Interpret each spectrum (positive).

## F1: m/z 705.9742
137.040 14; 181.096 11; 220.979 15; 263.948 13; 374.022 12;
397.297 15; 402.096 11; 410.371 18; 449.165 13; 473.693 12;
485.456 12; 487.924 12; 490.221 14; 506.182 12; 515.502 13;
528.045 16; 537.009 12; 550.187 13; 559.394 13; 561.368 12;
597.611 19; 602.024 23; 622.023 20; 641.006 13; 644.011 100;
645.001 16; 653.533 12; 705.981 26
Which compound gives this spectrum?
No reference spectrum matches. Tentative formulas, best first: C19H22FKNO20S2+ (51% of fragment height). If right, neutral C19H22FNO20S2, [M+K]+. If C19H22FKNO20S2+: main product ions: 641.006 C19H22KO20S+, 622.023 C19H21KNO20+, 137.040 C8H6FO+. Elutes at 113 s.

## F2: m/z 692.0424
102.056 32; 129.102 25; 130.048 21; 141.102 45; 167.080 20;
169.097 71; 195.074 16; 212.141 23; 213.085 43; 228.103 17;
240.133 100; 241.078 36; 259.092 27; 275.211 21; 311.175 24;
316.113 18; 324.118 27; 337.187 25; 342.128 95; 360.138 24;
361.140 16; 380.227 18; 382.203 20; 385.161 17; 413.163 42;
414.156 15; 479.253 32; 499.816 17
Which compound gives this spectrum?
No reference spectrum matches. Formula: undetermined. Small ions: 129.102 C6H13N2O+. Elutes at 179 s.

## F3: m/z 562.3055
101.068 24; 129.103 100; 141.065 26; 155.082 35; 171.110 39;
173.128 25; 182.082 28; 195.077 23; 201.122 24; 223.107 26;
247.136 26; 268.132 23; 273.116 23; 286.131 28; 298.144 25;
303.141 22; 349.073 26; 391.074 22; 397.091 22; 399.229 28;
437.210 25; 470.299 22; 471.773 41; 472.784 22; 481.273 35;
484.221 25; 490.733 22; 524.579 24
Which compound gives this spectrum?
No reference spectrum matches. Formula: undetermined. Small ions: 141.065 C6H9N2O2+, 129.103 C6H13N2O+. Elutes at 195 s.

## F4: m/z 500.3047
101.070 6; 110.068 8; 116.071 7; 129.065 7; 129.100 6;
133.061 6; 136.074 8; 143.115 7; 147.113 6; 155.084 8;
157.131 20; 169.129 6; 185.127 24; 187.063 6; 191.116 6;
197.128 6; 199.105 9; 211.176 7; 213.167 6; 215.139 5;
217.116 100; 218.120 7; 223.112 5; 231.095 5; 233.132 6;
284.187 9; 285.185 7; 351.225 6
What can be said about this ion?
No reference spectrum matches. Formula: undetermined. Small ions: 129.065 C5H9N2O2+, 116.071 C5H10NO2+, 101.070 C4H9N2O+. Elutes at 196 s.

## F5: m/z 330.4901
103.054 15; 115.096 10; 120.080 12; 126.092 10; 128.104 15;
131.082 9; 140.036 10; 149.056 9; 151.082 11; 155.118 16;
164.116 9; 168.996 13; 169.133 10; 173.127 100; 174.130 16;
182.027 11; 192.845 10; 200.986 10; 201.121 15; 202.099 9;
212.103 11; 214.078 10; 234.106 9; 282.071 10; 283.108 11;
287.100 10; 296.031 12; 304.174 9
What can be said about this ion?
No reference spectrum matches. Formula: undetermined. Small ions: 126.092 C7H12NO+, 120.080 C8H10N+, 103.054 C8H7+. Elutes at 212 s.

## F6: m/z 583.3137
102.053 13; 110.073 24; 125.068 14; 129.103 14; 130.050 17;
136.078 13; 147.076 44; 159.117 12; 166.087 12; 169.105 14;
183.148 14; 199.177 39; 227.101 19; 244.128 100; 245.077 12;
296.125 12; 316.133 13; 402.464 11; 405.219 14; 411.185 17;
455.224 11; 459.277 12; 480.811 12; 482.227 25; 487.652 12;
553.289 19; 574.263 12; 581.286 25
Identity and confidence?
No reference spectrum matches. Formula: undetermined. Small ions: 159.117 C12H15+, 147.076 C5H11N2O3+, 130.050 C5H8NO3+, 129.103 C6H13N2O+. Elutes at 223 s.

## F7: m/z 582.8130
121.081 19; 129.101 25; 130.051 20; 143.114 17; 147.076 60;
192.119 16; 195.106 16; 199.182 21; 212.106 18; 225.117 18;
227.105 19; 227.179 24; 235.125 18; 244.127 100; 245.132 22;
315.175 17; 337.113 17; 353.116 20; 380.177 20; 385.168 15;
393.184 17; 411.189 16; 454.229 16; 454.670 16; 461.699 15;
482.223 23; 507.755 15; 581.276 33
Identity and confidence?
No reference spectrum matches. Formula: undetermined. Small ions: 147.076 C5H11N2O3+. Elutes at 224 s.

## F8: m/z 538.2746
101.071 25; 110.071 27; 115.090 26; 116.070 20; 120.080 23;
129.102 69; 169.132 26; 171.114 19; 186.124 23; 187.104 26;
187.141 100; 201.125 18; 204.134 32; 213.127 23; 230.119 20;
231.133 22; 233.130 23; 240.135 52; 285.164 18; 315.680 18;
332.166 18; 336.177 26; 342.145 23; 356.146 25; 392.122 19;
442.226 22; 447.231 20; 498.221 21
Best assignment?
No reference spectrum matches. Formula: undetermined. Small ions: 120.080 C8H10N+, 116.070 C5H10NO2+, 101.071 C4H9N2O+. Often a marker: 120.080 (phenylalanine immonium); isomers are possible. Elutes at 226 s.

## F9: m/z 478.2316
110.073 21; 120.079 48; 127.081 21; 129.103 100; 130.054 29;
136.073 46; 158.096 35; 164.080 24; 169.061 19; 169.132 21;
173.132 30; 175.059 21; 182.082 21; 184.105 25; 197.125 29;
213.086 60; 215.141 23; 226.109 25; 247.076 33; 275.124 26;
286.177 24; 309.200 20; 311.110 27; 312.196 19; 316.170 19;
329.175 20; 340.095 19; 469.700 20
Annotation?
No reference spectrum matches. Formula: undetermined. Small ions: 173.132 C13H17+, 158.096 C11H12N+. Elutes at 228 s.

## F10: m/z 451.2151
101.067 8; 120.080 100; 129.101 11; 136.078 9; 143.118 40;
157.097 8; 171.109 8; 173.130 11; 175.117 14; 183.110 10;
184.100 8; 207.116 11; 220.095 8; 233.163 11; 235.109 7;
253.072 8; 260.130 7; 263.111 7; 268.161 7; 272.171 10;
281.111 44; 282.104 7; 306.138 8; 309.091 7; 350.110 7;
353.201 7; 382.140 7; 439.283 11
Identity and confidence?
Best ion formula, uncertain: C21H31N4O7+. A better scan would help confirm this. Estimated probability 0.70. Elutes at 232 s.
Fragment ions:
  120.080 C8H10N+
  143.118 C7H15N2O+
  157.097 C7H13N2O2+
  207.116 C16H15+
  220.095 C12H14NO3+
  233.163 C14H21N2O+
  263.111 C11H19O7+
  281.111 C13H17N2O5+

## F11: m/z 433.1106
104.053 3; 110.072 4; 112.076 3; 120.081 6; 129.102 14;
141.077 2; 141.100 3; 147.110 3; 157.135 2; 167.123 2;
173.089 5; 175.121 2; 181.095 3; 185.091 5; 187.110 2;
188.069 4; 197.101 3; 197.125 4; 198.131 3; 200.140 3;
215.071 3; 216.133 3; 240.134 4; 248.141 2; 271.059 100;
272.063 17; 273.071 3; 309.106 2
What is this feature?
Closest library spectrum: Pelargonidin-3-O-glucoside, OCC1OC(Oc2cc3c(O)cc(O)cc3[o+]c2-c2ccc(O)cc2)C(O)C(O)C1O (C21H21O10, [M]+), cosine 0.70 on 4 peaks; too weak to name it. Formula: undetermined. Neutral losses: C6H10O5 to 271.059. Small ions: 120.081 C8H10N+. Elutes at 238 s.

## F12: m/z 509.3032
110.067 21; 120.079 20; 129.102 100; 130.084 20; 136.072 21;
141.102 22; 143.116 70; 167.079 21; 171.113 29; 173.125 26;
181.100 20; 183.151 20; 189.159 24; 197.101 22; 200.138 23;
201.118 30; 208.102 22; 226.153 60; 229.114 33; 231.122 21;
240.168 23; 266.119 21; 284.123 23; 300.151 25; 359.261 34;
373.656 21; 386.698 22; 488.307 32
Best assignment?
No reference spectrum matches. Formula: undetermined. Small ions: 141.102 C7H13N2O+, 129.102 C6H13N2O+. Elutes at 272 s.

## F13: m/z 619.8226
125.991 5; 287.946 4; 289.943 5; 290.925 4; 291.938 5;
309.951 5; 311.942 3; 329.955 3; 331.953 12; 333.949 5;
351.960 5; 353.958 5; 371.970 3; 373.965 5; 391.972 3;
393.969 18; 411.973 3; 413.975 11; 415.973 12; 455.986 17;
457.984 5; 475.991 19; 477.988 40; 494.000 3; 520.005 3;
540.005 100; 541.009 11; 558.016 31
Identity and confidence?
Likely inorganic or metal-containing ion. Estimated probability 0.80. Elutes at 287 s.

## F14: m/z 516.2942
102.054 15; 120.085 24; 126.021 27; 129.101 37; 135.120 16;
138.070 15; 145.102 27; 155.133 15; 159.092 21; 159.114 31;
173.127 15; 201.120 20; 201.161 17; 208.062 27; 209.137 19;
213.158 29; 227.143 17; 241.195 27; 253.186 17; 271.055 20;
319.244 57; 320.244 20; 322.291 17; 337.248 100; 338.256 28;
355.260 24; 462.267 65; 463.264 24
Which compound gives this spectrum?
Best ion formula, uncertain: C26H46NO7S+. Elutes at 292 s.

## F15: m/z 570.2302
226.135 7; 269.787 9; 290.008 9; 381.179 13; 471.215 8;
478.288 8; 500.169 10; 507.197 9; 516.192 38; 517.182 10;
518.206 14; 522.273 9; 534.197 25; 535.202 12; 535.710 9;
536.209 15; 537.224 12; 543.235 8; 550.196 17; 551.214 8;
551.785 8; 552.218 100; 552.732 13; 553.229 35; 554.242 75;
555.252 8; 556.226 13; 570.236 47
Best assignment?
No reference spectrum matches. Formula: undetermined. Neutral losses: H2O to 552.218. Elutes at 315 s.

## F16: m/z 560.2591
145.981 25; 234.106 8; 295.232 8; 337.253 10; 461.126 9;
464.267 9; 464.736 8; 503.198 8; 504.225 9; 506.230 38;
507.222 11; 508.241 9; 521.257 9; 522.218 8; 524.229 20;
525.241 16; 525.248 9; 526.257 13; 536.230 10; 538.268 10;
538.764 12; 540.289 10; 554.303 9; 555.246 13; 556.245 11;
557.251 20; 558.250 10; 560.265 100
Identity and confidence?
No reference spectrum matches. Formula: undetermined. Neutral losses: 3 H2O to 506.230. Elutes at 378 s.

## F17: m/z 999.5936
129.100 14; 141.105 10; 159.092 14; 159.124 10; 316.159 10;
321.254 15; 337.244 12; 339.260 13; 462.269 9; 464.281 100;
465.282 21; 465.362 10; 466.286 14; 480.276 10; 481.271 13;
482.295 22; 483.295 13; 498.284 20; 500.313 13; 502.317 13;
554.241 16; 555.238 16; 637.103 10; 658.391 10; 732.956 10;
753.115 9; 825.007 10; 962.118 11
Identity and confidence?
Best ion formula, uncertain: C52H91N2O12S2+. Estimated probability 0.76. Elutes at 383 s.
Fragment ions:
  159.092 C10H11N2+
  500.313 C33H42NO3+

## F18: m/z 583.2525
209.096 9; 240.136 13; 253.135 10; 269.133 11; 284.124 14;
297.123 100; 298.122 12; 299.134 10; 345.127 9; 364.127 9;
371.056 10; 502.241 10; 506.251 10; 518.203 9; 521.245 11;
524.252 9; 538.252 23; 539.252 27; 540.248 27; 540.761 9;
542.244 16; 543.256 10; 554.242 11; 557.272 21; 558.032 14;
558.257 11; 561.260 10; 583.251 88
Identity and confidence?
Best ion formula, uncertain: C33H35N4O6+. Estimated probability 0.54. Elutes at 400 s.
Fragment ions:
  209.096 C15H13O+
  269.133 C21H17+
  284.124 C12H18N3O5+
  297.123 C17H17N2O3+
  298.122 C21H16NO+
  299.134 C12H19N4O5+
  345.127 C26H17O+
  364.127 C20H18N3O4+
  518.203 C32H28N3O4+ loss of CH7NO2
  524.252 C32H34N3O4+ loss of CHNO2
  538.252 C32H34N4O4+•
  540.248 C32H34N3O5+ loss of HNCO
  583.251 C33H35N4O6+ (precursor)

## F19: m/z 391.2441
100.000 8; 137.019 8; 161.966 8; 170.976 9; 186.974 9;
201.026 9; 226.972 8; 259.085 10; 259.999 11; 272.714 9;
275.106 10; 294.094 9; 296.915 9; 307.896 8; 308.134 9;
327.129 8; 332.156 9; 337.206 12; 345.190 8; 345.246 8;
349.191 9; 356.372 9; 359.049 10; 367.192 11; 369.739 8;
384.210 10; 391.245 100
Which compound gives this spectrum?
Best ion formula, uncertain: C21H36NaO5+. A better scan would help confirm this. Elutes at 505 s.

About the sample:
Source: Mus musculus
Mass spectrometer: maXis
Preparation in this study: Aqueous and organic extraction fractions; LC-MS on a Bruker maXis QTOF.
This injection: extract: aqueous
Title: Mouse dataset
Tags: Mouse
